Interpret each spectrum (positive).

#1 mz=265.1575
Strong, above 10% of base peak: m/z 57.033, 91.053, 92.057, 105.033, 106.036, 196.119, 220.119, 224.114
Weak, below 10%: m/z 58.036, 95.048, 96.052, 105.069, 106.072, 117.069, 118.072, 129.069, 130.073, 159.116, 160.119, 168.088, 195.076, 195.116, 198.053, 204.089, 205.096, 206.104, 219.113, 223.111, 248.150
Composition C19H21O+; not identified further. A better scan would help confirm this. RT = 738 s.
Structure candidates for C19H20O [M+H]+, most likely first: 4,4-diphenylhept-6-en-3-one, C=CCC(C(=O)CC)(c1ccccc1)c1ccccc1 (32%) | 2-ethyl-1,2-diphenylpent-4-en-1-one, C=CCC(CC)(C(=O)c1ccccc1)c1ccccc1 (6%) | something else (62%)
Annotated peaks: 57.033 = C3H5O+ | 91.053 = C7H7+ | 95.048 = C6H7O+ | 105.033 = C7H5O+ | 105.069 = C8H9+ | 117.069 = C9H9+

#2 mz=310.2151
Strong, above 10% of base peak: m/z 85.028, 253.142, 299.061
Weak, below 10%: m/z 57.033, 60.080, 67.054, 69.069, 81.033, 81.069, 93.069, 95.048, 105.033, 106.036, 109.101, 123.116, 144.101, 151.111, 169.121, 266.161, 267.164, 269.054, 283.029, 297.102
Composition C21H28NO+; not identified further. A better scan would help confirm this. Some main peaks are unassigned, so the spectrum may be mixed. RT = 738 s

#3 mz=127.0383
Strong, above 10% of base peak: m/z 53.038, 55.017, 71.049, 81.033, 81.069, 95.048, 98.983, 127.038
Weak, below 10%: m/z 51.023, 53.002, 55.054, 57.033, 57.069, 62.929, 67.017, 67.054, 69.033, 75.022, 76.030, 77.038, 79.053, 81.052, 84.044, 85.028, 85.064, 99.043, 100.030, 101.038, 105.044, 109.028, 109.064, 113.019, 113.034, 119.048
Composition C6H7O3+; not identified further. RT = 739 s.
Annotated peaks: 51.023 = C4H3+ (loss of C2H4O3) | 53.038 = C4H5+ (loss of C2H2O3) | 55.017 = C3H3O+ (loss of C3H4O2) | 55.054 = C4H7+ (loss of C2O3) | 57.033 = C3H5O+ (loss of C3H2O2) | 69.033 = C4H5O+ (loss of C2H2O2) | 71.049 = C4H7O+ (loss of C2O2) | 81.033 = C5H5O+ (loss of CH2O2) | 85.028 = C4H5O2+ (loss of C2H2O) | 99.043 = C5H7O2+ (loss of CO) | 109.028 = C6H5O2+ (loss of H2O) | 127.038 = C6H7O3+ precursor

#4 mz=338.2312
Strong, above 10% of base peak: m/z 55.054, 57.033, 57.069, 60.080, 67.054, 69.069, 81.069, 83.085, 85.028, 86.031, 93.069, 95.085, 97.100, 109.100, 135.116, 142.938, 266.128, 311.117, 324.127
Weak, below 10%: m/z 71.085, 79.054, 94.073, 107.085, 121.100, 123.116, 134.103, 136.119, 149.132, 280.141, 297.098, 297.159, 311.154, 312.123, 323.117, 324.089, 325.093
Ion formula probably C19H32NO4+. RT = 739 s.
Annotated peaks: 55.054 = C4H7+ | 57.033 = C3H5O+ | 57.069 = C4H9+ | 60.080 = C3H10N+ | 67.054 = C5H7+ | 69.069 = C5H9+ | 71.085 = C5H11+ | 79.054 = C6H7+ | 81.069 = C6H9+ | 83.085 = C6H11+ | 85.028 = C4H5O2+ | 93.069 = C7H9+ | 95.085 = C7H11+ | 97.100 = C7H13+ | 107.085 = C8H11+ | 109.100 = C8H13+ | 121.100 = C9H13+ | 123.116 = C9H15+ | 135.116 = C10H15+ | 149.132 = C11H17+

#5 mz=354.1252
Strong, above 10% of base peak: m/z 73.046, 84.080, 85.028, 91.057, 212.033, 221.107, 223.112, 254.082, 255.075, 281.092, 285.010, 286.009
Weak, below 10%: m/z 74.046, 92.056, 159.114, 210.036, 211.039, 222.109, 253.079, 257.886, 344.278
Composition C19H20N3O2S+; not identified further. A better scan would help confirm this. Some main peaks are unassigned, so the spectrum may be mixed. RT = 740 s

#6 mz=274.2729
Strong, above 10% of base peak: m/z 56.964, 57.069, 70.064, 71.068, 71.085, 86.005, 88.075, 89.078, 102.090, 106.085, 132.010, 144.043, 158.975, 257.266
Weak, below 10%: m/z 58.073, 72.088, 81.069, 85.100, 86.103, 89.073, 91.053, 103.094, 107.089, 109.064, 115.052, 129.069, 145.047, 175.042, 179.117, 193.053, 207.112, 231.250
Composition C16H36NO2+; not identified further. RT = 742 s

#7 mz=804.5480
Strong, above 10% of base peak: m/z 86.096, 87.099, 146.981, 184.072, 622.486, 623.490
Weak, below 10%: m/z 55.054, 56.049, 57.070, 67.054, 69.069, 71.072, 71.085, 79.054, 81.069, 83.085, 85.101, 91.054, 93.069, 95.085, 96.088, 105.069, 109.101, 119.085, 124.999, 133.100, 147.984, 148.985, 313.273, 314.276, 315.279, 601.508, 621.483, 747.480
C44H80NNaO8P+; most likely C44H80NO8P as [M+Na]+. No structure assigned. RT = 743 s.
Annotated peaks: 57.070 = C4H9+ | 67.054 = C5H7+ | 71.085 = C5H11+ | 81.069 = C6H9+ | 86.096 = C5H12N+ | 91.054 = C7H7+ | 95.085 = C7H11+ | 146.981 = C2H5NaO4P+ | 622.486 = C39H67NaO4+•

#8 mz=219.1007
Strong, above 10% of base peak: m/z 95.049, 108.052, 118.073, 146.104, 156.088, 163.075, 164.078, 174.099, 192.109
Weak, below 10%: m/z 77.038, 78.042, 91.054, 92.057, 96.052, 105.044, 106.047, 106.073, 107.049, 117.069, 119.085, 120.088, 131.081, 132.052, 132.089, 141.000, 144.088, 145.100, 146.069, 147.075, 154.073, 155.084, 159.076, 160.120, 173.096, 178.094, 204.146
Composition C13H15O3+; not identified further. A better scan would help confirm this. Some main peaks are unassigned, so the spectrum may be mixed. RT = 744 s

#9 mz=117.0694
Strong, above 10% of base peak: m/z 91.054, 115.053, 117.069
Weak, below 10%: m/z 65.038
Composition C9H9+; not identified further. RT = 744 s

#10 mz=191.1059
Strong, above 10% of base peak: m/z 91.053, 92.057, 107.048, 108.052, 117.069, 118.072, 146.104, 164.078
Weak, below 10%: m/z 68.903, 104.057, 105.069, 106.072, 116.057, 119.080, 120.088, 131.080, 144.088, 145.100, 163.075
Ion formula probably C12H15O2+. May be an in-source fragment. Some main peaks are unassigned, so the spectrum may be mixed. RT = 745 s

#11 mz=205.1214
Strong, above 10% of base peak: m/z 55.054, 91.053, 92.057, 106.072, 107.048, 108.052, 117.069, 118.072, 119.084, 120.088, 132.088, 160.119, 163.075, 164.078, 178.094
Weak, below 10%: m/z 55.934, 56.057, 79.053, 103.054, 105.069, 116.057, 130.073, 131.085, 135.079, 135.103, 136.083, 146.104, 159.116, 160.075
Ion formula probably C13H17O2+. Some main peaks are unassigned, so the spectrum may be mixed. RT = 745 s

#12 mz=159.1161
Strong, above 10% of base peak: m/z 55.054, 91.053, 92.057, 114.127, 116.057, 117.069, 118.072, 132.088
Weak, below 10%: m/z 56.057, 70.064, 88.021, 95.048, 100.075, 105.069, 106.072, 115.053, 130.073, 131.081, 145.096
Composition C12H15+; not identified further. A better scan would help confirm this. Some main peaks are unassigned, so the spectrum may be mixed. RT = 745 s

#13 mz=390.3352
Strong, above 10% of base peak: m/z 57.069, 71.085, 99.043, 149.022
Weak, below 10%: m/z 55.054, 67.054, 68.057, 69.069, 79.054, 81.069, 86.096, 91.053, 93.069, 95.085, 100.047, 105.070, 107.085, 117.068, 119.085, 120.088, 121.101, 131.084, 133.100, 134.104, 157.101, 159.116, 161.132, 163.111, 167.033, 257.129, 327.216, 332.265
Ion formula probably C25H44NO2+. Some main peaks are unassigned, so the spectrum may be mixed. RT = 747 s

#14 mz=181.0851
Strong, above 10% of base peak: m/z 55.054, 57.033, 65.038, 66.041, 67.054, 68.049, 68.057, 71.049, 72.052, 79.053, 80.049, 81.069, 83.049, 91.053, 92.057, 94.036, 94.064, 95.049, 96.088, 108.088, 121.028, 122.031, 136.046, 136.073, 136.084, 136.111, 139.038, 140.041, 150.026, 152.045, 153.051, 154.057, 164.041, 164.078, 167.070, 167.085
Ion formula probably C10H13O3+. A better scan would help confirm this. Some main peaks are unassigned, so the spectrum may be mixed. RT = 753 s

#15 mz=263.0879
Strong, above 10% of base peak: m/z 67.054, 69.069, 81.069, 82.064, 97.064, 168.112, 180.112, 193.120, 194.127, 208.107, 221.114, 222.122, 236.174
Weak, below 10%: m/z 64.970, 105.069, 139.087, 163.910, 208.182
Composition C12H16NaO5+; not identified further. A better scan would help confirm this. Some main peaks are unassigned, so the spectrum may be mixed. RT = 753 s

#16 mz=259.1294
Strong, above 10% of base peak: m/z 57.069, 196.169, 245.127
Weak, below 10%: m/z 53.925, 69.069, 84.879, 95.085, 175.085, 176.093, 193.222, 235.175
Ion formula probably C14H20NaO3+. Another ion of the same compound would help confirm this. RT = 753 s

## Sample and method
Sample origin: Homo sapiens
MS platform: Orbitrap Fusion Lumos
Material: plasma (NIST RM 8231 suite)
Group: suite 2 material A
Method: C18 HSS T3, positive mode
Extract: cold ethanol protein precipitation
Project: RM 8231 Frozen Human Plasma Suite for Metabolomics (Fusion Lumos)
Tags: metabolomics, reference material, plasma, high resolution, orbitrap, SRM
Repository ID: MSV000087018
